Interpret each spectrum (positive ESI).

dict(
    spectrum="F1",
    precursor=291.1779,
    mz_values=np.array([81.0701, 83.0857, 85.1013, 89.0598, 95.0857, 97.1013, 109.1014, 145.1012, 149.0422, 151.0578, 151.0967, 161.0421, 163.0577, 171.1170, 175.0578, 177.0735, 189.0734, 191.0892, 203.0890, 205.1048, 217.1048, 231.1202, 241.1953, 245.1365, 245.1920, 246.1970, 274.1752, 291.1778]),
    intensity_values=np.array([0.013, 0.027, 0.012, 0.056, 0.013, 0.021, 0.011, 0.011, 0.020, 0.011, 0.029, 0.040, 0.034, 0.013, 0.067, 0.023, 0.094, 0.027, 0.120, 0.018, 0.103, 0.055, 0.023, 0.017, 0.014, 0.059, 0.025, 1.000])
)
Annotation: Tentative composition C18H27OS+. Confidence 0.90. Retention 622 s.
Peak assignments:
  291.1778 C18H27OS+ (precursor)
  274.1752 C18H26S+•
  245.1365 C16H21S+ (C2H6O lost)
  241.1953 C18H25+ (H2OS lost)
  231.1202 C15H19S+ (C3H8O lost)
  217.1048 C14H17S+ (C4H10O lost)
  205.1048 C13H17S+ (C5H10O lost)
  203.0890 C13H15S+ (C5H12O lost)
  191.0892 C12H15S+
  189.0734 C12H13S+
  177.0735 C11H13S+
  175.0578 C11H11S+
  171.1170 C13H15+
  163.0577 C10H11S+
  161.0421 C10H9S+
  151.0578 C9H11S+
  149.0422 C9H9S+
  145.1012 C11H13+
  109.1014 C8H13+
  97.1013 C7H13+
  95.0857 C7H11+
  85.1013 C6H13+
  83.0857 C6H11+
  81.0701 C6H9+

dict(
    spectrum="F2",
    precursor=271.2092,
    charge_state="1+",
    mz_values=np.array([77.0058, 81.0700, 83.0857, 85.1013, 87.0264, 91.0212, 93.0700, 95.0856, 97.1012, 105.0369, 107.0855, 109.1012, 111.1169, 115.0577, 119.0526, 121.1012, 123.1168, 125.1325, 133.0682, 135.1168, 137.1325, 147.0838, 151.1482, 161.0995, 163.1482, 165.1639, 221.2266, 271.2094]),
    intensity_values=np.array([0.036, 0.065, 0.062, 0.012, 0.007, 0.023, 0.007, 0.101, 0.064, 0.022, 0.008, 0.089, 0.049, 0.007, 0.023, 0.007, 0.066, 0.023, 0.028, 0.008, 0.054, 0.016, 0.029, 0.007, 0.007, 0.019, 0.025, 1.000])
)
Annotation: Likely formula C16H30OS ([M+H]+, ion C16H31OS+). Confidence 0.88. Retention 625 s.
Peak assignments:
  271.2094 C16H31OS+ (precursor)
  221.2266 C16H29+ (H2OS lost)
  165.1639 C12H21+
  163.1482 C12H19+
  161.0995 C8H17OS+
  151.1482 C11H19+
  147.0838 C7H15OS+
  137.1325 C10H17+
  135.1168 C10H15+
  133.0682 C6H13OS+
  125.1325 C9H17+
  123.1168 C9H15+
  121.1012 C9H13+
  119.0526 C5H11OS+
  115.0577 C6H11S+
  111.1169 C8H15+
  109.1012 C8H13+
  107.0855 C8H11+
  105.0369 C4H9OS+
  97.1012 C7H13+
  95.0856 C7H11+
  93.0700 C7H9+
  91.0212 C3H7OS+
  87.0264 C4H7S+
  85.1013 C6H13+
  83.0857 C6H11+
  81.0700 C6H9+
  77.0058 C2H5OS+

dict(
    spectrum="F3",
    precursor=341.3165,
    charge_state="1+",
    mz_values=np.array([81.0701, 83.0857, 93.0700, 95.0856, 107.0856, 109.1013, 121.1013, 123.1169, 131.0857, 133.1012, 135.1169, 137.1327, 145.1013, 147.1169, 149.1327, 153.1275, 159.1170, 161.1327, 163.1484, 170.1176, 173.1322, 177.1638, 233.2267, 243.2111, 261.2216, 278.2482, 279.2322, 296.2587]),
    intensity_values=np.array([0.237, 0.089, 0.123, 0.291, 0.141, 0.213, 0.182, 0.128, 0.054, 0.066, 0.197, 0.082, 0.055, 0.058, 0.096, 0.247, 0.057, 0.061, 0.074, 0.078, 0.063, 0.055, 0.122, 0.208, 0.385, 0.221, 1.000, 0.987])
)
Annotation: Tentative composition C20H41N2O2+. Another ion of the same compound would help confirm this. Confidence 0.61. Retention 621 s.
Peak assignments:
  296.2587 C18H34NO2+ (C2H7N lost)
  278.2482 C18H32NO+ (C2H9NO lost)
  233.2267 C17H29+
  177.1638 C13H21+
  173.1322 C13H17+
  170.1176 C9H16NO2+
  163.1484 C12H19+
  161.1327 C12H17+
  159.1170 C12H15+
  153.1275 C10H17O+
  149.1327 C11H17+
  147.1169 C11H15+
  145.1013 C11H13+
  137.1327 C10H17+
  135.1169 C10H15+
  133.1012 C10H13+
  131.0857 C10H11+
  123.1169 C9H15+
  121.1013 C9H13+
  109.1013 C8H13+
  107.0856 C8H11+
  95.0856 C7H11+
  93.0700 C7H9+
  83.0857 C6H11+
  81.0701 C6H9+

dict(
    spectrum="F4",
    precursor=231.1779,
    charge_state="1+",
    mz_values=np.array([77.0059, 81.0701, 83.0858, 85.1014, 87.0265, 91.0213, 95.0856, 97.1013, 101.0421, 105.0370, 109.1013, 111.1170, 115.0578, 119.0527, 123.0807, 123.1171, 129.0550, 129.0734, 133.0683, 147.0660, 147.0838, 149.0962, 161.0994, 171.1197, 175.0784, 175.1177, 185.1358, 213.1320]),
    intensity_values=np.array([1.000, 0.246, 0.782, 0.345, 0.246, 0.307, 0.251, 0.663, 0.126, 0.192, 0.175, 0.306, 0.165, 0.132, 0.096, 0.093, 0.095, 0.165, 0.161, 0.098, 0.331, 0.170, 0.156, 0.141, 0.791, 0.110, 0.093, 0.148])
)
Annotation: Low-mass fragments fit 111.1170 C8H15+, 97.1013 C7H13+, 85.1014 C6H13+, 83.0858 C6H11+. Retention 597 s.

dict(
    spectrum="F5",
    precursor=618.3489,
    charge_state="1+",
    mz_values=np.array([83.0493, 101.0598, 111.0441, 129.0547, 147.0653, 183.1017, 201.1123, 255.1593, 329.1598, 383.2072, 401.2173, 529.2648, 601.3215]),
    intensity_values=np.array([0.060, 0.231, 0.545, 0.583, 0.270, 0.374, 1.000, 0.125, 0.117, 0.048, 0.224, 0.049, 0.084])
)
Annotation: Likely (AA-BD)3 cyclic, O=C1CCCCC(=O)OCCCCOC(=O)CCCCC(=O)OCCCCOC(=O)CCCCC(=O)OCCCCO1 (C30H48O12, [M+NH4]+). Likely class: Carboxylic acids and derivatives. Confidence 0.82. Retention 619 s.
Chance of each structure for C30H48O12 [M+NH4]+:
  (AA-BD)3 cyclic, O=C1CCCCC(=O)OCCCCOC(=O)CCCCC(=O)OCCCCOC(=O)CCCCC(=O)OCCCCO1, p=0.82
  other, p=0.18
Peak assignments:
  601.3215 C30H49O12+ (NH3 lost)
  529.2648 C26H41O11+ (C4H11NO lost)
  401.2173 C20H33O8+
  383.2072 C20H31O7+
  329.1598 C16H25O7+
  255.1593 C14H23O4+
  201.1123 C10H17O4+
  183.1017 C10H15O3+
  147.0653 C6H11O4+
  129.0547 C6H9O3+
  111.0441 C6H7O2+
  101.0598 C5H9O2+
  83.0493 C5H7O+

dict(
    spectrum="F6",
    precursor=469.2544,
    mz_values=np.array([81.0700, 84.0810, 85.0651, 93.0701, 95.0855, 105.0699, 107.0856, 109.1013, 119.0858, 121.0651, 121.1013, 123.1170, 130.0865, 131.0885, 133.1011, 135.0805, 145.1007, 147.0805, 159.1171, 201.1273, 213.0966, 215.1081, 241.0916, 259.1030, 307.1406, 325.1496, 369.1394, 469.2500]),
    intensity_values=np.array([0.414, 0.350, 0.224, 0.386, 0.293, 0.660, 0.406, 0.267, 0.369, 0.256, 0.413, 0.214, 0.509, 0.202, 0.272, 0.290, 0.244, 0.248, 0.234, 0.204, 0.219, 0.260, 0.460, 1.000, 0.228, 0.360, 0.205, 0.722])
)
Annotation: Tentative composition C23H37N2O8+. Another ion of the same compound would help confirm this. Confidence 0.51. Retention 578 s.
Peak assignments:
  469.2500 C23H37N2O8+ (precursor)
  241.0916 C8H17O8+
  213.0966 C7H17O7+
  201.1273 C14H17O+
  159.1171 C12H15+
  147.0805 C10H11O+
  145.1007 C11H13+
  135.0805 C9H11O+
  133.1011 C10H13+
  130.0865 C6H12NO2+
  123.1170 C9H15+
  121.1013 C9H13+
  121.0651 C8H9O+
  119.0858 C9H11+
  109.1013 C8H13+
  107.0856 C8H11+
  105.0699 C8H9+
  95.0855 C7H11+
  93.0701 C7H9+
  85.0651 C5H9O+
  84.0810 C5H10N+
  81.0700 C6H9+

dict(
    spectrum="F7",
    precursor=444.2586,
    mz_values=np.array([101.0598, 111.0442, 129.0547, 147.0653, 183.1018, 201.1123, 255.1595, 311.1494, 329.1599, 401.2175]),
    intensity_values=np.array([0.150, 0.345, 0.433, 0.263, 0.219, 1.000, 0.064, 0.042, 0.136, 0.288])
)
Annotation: Tentative composition C20H39NNaO8+. Another ion of the same compound would help confirm this. Confidence 0.65. Retention 576 s.
Peak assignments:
  255.1595 C14H23O4+
  201.1123 C10H17O4+
  183.1018 C10H15O3+
  147.0653 C6H11O4+
  129.0547 C6H9O3+
  111.0442 C6H7O2+
  101.0598 C5H9O2+

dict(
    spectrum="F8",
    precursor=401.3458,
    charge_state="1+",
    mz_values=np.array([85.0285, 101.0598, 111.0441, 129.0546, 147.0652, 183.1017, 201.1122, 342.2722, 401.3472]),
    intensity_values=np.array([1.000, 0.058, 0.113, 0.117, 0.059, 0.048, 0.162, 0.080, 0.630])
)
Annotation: Tentative composition C23H46NO4+. Likely class: Fatty Acyls. What was isolated is the M+1 isotope of that ion. Confidence 0.88. Retention 608 s.

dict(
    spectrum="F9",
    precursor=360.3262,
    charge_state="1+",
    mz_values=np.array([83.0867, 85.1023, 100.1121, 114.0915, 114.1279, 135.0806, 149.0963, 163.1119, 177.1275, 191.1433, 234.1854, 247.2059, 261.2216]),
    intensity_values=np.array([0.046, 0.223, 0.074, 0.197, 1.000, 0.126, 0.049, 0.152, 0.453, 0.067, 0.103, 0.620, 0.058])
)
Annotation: Likely formula C24H41NO ([M+H]+, ion C24H42NO+). Confidence 0.73. Retention 584 s.
Peak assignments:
  261.2216 C18H29O+ (C6H13N lost)
  247.2059 C17H27O+
  234.1854 C15H24NO+
  191.1433 C13H19O+
  177.1275 C12H17O+
  163.1119 C11H15O+
  149.0963 C10H13O+
  135.0806 C9H11O+
  114.1279 C7H16N+
  114.0915 C6H12NO+
  100.1121 C6H14N+

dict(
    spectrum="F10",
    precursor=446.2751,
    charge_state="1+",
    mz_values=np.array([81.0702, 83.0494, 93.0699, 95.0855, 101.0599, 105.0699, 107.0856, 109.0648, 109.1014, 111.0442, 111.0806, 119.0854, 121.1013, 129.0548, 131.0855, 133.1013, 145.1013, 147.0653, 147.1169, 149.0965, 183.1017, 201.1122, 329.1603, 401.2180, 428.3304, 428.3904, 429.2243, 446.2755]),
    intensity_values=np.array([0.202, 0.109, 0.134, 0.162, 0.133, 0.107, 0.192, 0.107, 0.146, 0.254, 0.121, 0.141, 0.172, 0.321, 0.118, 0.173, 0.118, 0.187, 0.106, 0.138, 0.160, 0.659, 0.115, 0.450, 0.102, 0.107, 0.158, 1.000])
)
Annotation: Likely formula C22H36O8 ([M+NH4]+, ion C22H40NO8+). Confidence 0.89. Retention 593 s.
Peak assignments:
  446.2755 C22H40NO8+ (precursor)
  401.2180 C20H33O8+ (C2H7N lost)
  329.1603 C16H25O7+
  201.1122 C10H17O4+
  183.1017 C10H15O3+
  149.0965 C10H13O+
  147.1169 C11H15+
  147.0653 C6H11O4+
  145.1013 C11H13+
  133.1013 C10H13+
  131.0855 C10H11+
  129.0548 C6H9O3+
  121.1013 C9H13+
  119.0854 C9H11+
  111.0806 C7H11O+
  111.0442 C6H7O2+
  109.1014 C8H13+
  109.0648 C7H9O+
  107.0856 C8H11+
  105.0699 C8H9+
  101.0599 C5H9O2+
  95.0855 C7H11+
  93.0699 C7H9+
  83.0494 C5H7O+
  81.0702 C6H9+

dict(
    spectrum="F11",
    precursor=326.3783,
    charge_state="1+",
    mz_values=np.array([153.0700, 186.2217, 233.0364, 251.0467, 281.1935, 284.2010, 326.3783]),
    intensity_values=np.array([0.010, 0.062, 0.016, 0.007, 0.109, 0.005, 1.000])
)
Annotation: Tentative composition C22H48N+. Retention 619 s.

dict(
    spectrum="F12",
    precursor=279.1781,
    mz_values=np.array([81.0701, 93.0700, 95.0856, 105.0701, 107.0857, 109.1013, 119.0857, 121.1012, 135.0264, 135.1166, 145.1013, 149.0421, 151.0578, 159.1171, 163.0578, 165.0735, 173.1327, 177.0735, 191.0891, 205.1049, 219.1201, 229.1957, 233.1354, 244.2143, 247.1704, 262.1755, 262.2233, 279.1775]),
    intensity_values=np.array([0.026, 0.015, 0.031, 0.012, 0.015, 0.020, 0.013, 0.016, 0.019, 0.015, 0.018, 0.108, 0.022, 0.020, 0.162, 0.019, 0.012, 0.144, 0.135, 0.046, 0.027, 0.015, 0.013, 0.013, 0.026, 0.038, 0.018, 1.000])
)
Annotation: Tentative composition C17H27OS+. Confidence 0.81. Retention 627 s.
Peak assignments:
  279.1775 C17H27OS+ (precursor)
  262.1755 C17H26S+•
  233.1354 C15H21S+ (C2H6O lost)
  229.1957 C17H25+ (H2OS lost)
  219.1201 C14H19S+ (C3H8O lost)
  205.1049 C13H17S+ (C4H10O lost)
  191.0891 C12H15S+ (C5H12O lost)
  177.0735 C11H13S+
  173.1327 C13H17+
  165.0735 C10H13S+
  163.0578 C10H11S+
  159.1171 C12H15+
  151.0578 C9H11S+
  149.0421 C9H9S+
  145.1013 C11H13+
  135.1166 C10H15+
  135.0264 C8H7S+
  121.1012 C9H13+
  119.0857 C9H11+
  109.1013 C8H13+
  107.0857 C8H11+
  105.0701 C8H9+
  95.0856 C7H11+
  93.0700 C7H9+
  81.0701 C6H9+

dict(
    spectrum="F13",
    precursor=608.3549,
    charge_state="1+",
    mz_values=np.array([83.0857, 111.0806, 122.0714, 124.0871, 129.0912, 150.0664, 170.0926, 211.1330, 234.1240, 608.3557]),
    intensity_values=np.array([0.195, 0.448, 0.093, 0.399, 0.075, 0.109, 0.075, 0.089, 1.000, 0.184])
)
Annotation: Tentative composition C29H52NO12+. What was isolated is the M+2 isotope of that ion. Retention 567 s.

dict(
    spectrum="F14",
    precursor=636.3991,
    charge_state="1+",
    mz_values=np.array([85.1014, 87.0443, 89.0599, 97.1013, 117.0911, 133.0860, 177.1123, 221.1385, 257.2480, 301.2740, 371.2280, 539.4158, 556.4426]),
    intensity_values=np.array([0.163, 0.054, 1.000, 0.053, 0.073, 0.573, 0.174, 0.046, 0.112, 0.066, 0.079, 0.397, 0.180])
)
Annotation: [M+NH4]+ of C28H58O12S; probably CCCCCCCCCCCCOCCOCCOCCOCCOCCOCCOCCOCCOS(=O)(=O)O or a near isomer. Likely class: Organic sulfuric acids and derivatives. Confidence 0.72. Retention 604 s.
Chance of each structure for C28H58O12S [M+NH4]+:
  CCCCCCCCCCCCOCCOCCOCCOCCOCCOCCOCCOCCOS(=O)(=O)O, p=0.72
  other, p=0.28
Peak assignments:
  539.4158 C28H59O9+ (H3NO3S lost)
  371.2280 C16H35O9+
  301.2740 C18H37O3+
  257.2480 C16H33O2+
  221.1385 C10H21O5+
  177.1123 C8H17O4+
  133.0860 C6H13O3+
  117.0911 C6H13O2+
  97.1013 C7H13+
  89.0599 C4H9O2+
  87.0443 C4H7O2+
  85.1014 C6H13+

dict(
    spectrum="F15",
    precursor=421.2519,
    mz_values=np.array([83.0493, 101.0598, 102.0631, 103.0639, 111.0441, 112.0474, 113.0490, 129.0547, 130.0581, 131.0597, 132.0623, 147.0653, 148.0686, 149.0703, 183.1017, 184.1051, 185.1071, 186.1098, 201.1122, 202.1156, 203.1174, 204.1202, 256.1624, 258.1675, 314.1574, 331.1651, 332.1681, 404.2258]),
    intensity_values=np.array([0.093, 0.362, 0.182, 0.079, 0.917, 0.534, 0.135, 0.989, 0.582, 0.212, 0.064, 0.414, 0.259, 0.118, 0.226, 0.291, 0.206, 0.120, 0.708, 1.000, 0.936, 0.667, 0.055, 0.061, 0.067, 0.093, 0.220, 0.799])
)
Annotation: Reads as magnesium adduct ion (MgC18H39NO8+). Confidence 0.69. Retention 577 s.

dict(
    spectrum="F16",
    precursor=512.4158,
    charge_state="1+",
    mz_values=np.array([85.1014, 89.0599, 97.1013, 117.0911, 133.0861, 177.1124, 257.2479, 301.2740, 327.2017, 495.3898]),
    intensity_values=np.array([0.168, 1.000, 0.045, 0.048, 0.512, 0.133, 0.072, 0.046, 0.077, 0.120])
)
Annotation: [M+NH4]+ of C26H54O8; probably Dodecylheptaglycol, CCCCCCCCCCCCOCCOCCOCCOCCOCCOCCOCCO or a near isomer. Likely class: Organooxygen compounds. Confidence 0.70. Retention 600 s.
Chance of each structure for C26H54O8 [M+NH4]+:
  Dodecylheptaglycol, CCCCCCCCCCCCOCCOCCOCCOCCOCCOCCOCCO, p=0.70
  other, p=0.30
Peak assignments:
  495.3898 C26H55O8+ (NH3 lost)
  327.2017 C14H31O8+
  257.2479 C16H33O2+
  177.1124 C8H17O4+
  133.0861 C6H13O3+
  117.0911 C6H13O2+
  97.1013 C7H13+
  89.0599 C4H9O2+
  85.1014 C6H13+

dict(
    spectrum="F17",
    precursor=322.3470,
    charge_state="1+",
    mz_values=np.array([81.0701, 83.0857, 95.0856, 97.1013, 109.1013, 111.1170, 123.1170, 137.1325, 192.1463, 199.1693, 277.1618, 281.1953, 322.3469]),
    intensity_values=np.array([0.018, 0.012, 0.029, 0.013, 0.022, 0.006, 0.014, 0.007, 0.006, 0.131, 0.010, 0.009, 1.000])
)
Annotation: Tentative composition C22H44N+. Another ion of the same compound would help confirm this. Retention 600 s.

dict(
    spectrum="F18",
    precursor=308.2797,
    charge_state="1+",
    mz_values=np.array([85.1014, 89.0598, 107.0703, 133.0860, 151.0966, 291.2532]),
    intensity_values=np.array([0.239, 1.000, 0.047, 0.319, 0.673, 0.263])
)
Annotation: [M+NH4]+ of C16H34O4; a weak lead is 2-[2-(2-decoxyethoxy)ethoxy]ethanol, CCCCCCCCCCOCCOCCOCCO or something close to it. Likely class: Organooxygen compounds. Confidence 0.56. Retention 627 s.
Chance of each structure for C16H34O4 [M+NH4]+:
  2-[2-(2-decoxyethoxy)ethoxy]ethanol, CCCCCCCCCCOCCOCCOCCO, p=0.56
  2-[2-[2-(8-methylnonoxy)ethoxy]ethoxy]ethanol, CC(C)CCCCCCCOCCOCCOCCO, p=0.11
  other, p=0.33
Peak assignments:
  291.2532 C16H35O4+ (NH3 lost)
  151.0966 C6H15O4+
  107.0703 C4H11O3+
  85.1014 C6H13+

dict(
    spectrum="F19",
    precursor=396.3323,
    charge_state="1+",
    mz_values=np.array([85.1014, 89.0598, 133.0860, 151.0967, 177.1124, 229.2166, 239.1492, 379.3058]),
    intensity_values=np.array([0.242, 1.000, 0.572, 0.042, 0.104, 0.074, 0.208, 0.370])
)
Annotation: [M+NH4]+ of C20H42O6; a weak lead is 2-[2-[2-[2-(2-decoxyethoxy)ethoxy]ethoxy]ethoxy]ethanol, CCCCCCCCCCOCCOCCOCCOCCOCCO or something close to it. Likely class: Organooxygen compounds. Confidence 0.51. Retention 628 s.
Chance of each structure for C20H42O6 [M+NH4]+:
  2-[2-[2-[2-(2-decoxyethoxy)ethoxy]ethoxy]ethoxy]ethanol, CCCCCCCCCCOCCOCCOCCOCCOCCO, p=0.51
  CCCCC(C)CCCCOCCOCCOCCOCCOCCO, p=0.06
  CCCCCCC(C)CCOCCOCCOCCOCCOCCO, p=0.05
  CC(C)CCCCCCCOCCOCCOCCOCCOCCO, p=0.04
  CCCCCC(C)CCCOCCOCCOCCOCCOCCO, p=0.04
  other, p=0.30
Peak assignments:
  379.3058 C20H43O6+ (NH3 lost)
  239.1492 C10H23O6+
  177.1124 C8H17O4+
  151.0967 C6H15O4+
  133.0860 C6H13O3+
  89.0598 C4H9O2+
  85.1014 C6H13+

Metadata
Source given for the study: environmental samples
Acquired on: Q Exactive
Study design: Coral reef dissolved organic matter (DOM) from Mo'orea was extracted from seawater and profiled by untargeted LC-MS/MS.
Material: seawater DOM (PPL extract)
Method: Q Exactive LC-MS/MS, PPL extract
Setting: coral reef, Mo'orea
Dataset: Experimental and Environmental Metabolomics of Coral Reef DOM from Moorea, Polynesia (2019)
